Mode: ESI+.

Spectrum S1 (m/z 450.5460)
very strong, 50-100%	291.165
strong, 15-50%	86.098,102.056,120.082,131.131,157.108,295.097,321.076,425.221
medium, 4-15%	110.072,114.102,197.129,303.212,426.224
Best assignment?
Fragments with one fitting formula: 131.131 C5H15N4+, 120.082 C8H10N+, 102.056 C4H8NO2+. Commonly read as 120.082 (phenylalanine immonium), though other structures fit. tR 197 s.

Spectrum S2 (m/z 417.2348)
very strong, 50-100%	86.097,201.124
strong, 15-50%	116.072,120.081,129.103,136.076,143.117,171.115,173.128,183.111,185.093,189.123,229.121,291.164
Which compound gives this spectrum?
Fragments with one fitting formula: 129.103 C6H13N2O+, 120.081 C8H10N+, 86.097 C5H12N+. Commonly read as 120.081 (phenylalanine immonium), 86.097 (leucine or isoleucine immonium), though other structures fit. tR 197 s.

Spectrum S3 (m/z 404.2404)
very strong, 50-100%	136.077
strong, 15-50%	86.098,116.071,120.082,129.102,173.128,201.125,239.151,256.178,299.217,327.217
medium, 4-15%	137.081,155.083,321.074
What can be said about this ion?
Fragments with one fitting formula: 120.082 C8H10N+, 116.071 C5H10NO2+, 86.098 C5H12N+. Commonly read as 120.082 (phenylalanine immonium), 86.098 (leucine or isoleucine immonium), though other structures fit. Tentative formulas, best first: C18H34N3O7+ (score 0.16, explains 79%). tR 197 s.

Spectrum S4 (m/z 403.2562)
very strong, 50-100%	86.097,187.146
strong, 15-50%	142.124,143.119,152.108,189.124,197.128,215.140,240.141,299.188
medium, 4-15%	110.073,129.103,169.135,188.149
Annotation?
Ion C18H35N4O6+, likely [M+H]+ of C18H34N4O6; structure open. Class: Polypeptides. Confidence 0.77. tR 200 s.

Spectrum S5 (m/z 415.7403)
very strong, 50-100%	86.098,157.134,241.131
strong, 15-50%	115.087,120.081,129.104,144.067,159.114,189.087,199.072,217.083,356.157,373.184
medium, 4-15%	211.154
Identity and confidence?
Fragments with one fitting formula: 120.081 C8H10N+, 115.087 C5H11N2O+, 86.098 C5H12N+. Commonly read as 120.081 (phenylalanine immonium), 86.098 (leucine or isoleucine immonium), though other structures fit. tR 202 s.

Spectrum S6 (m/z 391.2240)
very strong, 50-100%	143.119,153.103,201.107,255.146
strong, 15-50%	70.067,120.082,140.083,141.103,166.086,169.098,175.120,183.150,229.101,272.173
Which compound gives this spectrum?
Fragments with one fitting formula: 140.083 C6H10N3O+, 120.082 C8H10N+. Commonly read as 120.082 (phenylalanine immonium), though other structures fit. tR 202 s.

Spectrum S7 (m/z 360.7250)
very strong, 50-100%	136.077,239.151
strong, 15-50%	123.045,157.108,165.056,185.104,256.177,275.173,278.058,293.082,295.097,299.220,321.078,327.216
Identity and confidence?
No confident match or formula. tR 207 s.

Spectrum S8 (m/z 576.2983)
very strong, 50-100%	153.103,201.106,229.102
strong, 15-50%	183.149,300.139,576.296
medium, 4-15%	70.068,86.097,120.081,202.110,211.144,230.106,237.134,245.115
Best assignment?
Fragments with one fitting formula: 153.103 C8H13N2O+, 120.081 C8H10N+, 86.097 C5H12N+. tR 207 s.

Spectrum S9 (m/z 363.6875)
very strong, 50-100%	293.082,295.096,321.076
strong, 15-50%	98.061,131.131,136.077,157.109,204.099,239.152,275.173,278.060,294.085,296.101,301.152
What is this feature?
Fragments with one fitting formula: 157.109 C6H13N4O+, 136.077 C8H10NO+, 98.061 C5H8NO+. Commonly read as 136.077 (tyrosine immonium), though other structures fit. tR 207 s.

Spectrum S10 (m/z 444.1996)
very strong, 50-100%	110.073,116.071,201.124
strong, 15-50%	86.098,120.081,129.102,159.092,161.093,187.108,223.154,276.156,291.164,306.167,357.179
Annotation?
Fragments with one fitting formula: 120.081 C8H10N+, 116.071 C5H10NO2+, 86.098 C5H12N+. Commonly read as 120.081 (phenylalanine immonium), 86.098 (leucine or isoleucine immonium), though other structures fit. tR 213 s.

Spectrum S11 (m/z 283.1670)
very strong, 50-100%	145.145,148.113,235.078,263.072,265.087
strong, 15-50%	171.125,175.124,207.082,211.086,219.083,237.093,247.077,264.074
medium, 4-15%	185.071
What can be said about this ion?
Fragments with one fitting formula: 148.113 C10H14N+, 145.145 C6H17N4+. tR 213 s.

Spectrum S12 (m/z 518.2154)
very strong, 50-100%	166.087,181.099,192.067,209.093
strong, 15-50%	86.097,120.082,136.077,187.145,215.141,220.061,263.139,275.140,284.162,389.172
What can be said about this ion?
Neutral losses: C5H7NO3 to 389.172. Fragments with one fitting formula: 136.077 C8H10NO+, 120.082 C8H10N+, 86.097 C5H12N+. Commonly read as 136.077 (tyrosine immonium), 120.082 (phenylalanine immonium), 86.097 (leucine or isoleucine immonium), though other structures fit. Tentative formulas, best first: C25H32N3O9+ (score 0.29, explains 100%). tR 216 s.

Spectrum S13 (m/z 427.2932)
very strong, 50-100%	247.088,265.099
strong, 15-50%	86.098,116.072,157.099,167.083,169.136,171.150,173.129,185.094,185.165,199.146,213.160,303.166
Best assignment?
Ion C21H39N4O5+, likely [M+H]+ of C21H38N4O5; structure open. Confidence 0.75. tR 221 s.

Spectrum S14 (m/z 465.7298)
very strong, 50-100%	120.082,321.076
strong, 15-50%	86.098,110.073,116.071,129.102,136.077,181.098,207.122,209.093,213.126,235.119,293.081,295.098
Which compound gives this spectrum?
Fragments with one fitting formula: 120.082 C8H10N+, 116.071 C5H10NO2+, 86.098 C5H12N+. Commonly read as 120.082 (phenylalanine immonium), 86.098 (leucine or isoleucine immonium), though other structures fit. tR 224 s.

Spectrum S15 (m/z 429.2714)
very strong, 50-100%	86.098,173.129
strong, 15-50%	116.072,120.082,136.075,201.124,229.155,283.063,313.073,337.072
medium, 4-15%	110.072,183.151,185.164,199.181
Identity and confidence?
Fragments with one fitting formula: 120.082 C8H10N+, 116.072 C5H10NO2+. Commonly read as 120.082 (phenylalanine immonium), though other structures fit. tR 228 s.

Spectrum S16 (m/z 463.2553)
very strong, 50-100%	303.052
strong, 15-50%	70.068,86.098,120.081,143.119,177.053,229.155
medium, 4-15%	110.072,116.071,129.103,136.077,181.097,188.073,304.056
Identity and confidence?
Fragments with one fitting formula: 143.119 C7H15N2O+, 120.081 C8H10N+, 86.098 C5H12N+. Commonly read as 120.081 (phenylalanine immonium), 86.098 (leucine or isoleucine immonium), though other structures fit. tR 228 s.

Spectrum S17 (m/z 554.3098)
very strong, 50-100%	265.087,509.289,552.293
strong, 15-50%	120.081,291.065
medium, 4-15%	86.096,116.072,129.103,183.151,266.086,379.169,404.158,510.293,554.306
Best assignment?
Neutral losses: CH3NO to 509.289. Fragments with one fitting formula: 120.081 C8H10N+, 116.072 C5H10NO2+, 86.096 C5H12N+. Commonly read as 120.081 (phenylalanine immonium), though other structures fit. tR 228 s.

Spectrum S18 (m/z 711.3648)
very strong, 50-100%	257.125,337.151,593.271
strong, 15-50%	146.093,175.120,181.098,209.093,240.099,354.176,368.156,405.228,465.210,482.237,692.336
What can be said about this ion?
Fragments with one fitting formula: 146.093 C5H12N3O2+. tR 229 s.

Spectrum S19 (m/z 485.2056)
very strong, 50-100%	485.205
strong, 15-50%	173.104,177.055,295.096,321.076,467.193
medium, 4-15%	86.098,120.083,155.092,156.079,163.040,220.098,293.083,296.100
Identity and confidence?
Fragments with one fitting formula: 86.098 C5H12N+. Commonly read as 86.098 (leucine or isoleucine immonium), though other structures fit. tR 229 s.

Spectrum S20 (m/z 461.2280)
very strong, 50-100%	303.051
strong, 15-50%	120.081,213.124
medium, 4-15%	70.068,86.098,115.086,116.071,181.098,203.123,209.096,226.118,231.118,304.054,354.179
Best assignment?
Fragments with one fitting formula: 120.081 C8H10N+, 116.071 C5H10NO2+, 86.098 C5H12N+. Commonly read as 120.081 (phenylalanine immonium), though other structures fit. tR 230 s.

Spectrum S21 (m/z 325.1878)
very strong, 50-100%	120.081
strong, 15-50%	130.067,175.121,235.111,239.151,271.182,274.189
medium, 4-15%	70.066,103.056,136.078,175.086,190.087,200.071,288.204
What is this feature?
Fragments with one fitting formula: 120.081 C8H10N+, 70.066 C4H8N+. Commonly read as 120.081 (phenylalanine immonium), though other structures fit. tR 232 s.

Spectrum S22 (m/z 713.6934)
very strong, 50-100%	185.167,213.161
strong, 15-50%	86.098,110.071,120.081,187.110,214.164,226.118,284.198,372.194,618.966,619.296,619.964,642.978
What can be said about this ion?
Fragments with one fitting formula: 120.081 C8H10N+, 110.071 C5H8N3+. Commonly read as 120.081 (phenylalanine immonium), 110.071 (histidine immonium), though other structures fit. Tentative formulas, best first: C47H89N2O2+ (score 0.09, explains 32%). tR 232 s.

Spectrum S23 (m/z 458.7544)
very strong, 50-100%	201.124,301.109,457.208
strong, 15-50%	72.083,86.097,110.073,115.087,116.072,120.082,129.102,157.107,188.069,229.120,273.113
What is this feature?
Fragments with one fitting formula: 120.082 C8H10N+, 116.072 C5H10NO2+, 86.097 C5H12N+. Commonly read as 120.082 (phenylalanine immonium), 86.097 (leucine or isoleucine immonium), though other structures fit. tR 234 s.

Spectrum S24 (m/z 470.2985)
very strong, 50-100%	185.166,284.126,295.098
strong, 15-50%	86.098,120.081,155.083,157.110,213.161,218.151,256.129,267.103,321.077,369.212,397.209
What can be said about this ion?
Fragments with one fitting formula: 155.083 C7H11N2O2+, 120.081 C8H10N+, 86.098 C5H12N+. Commonly read as 120.081 (phenylalanine immonium), 86.098 (leucine or isoleucine immonium), though other structures fit. tR 235 s.

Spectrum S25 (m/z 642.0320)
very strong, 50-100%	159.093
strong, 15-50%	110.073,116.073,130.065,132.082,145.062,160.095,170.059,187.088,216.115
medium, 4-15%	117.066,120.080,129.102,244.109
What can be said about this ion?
Fragments with one fitting formula: 132.082 C9H10N+, 130.065 C9H8N+. Commonly read as 130.065 (indole methylene), though other structures fit. tR 236 s.

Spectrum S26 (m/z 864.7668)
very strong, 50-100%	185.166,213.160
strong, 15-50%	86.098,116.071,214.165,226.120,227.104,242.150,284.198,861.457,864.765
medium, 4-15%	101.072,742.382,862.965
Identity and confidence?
Fragments with one fitting formula: 116.071 C5H10NO2+, 101.072 C4H9N2O+. tR 238 s.

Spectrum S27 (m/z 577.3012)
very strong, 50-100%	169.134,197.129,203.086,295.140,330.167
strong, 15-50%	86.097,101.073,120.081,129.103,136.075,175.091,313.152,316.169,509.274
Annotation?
Fragments with one fitting formula: 120.081 C8H10N+, 86.097 C5H12N+. Commonly read as 120.081 (phenylalanine immonium), 86.097 (leucine or isoleucine immonium), though other structures fit. tR 244 s.

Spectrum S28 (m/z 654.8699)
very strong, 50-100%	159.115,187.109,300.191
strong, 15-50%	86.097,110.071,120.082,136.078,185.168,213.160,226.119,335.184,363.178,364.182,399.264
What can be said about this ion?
Fragments with one fitting formula: 120.082 C8H10N+, 110.071 C5H8N3+, 86.097 C5H12N+. Commonly read as 120.082 (phenylalanine immonium), 110.071 (histidine immonium), 86.097 (leucine or isoleucine immonium), though other structures fit. tR 252 s.

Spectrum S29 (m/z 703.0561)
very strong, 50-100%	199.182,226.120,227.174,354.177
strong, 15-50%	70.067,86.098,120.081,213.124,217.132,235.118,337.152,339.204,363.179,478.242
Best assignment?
Fragments with one fitting formula: 120.081 C8H10N+, 86.098 C5H12N+. Commonly read as 120.081 (phenylalanine immonium), 86.098 (leucine or isoleucine immonium), though other structures fit. tR 253 s.

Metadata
Source given for the study: food metagenome
Acquired on: maXis
Food category: beverage_alcoholic
Method: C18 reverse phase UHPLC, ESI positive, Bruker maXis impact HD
Material: beverage
Extract: ethanol-water (9:1)
Setting: liquid
Study: GFOP - Food - Beverage - Data set 1
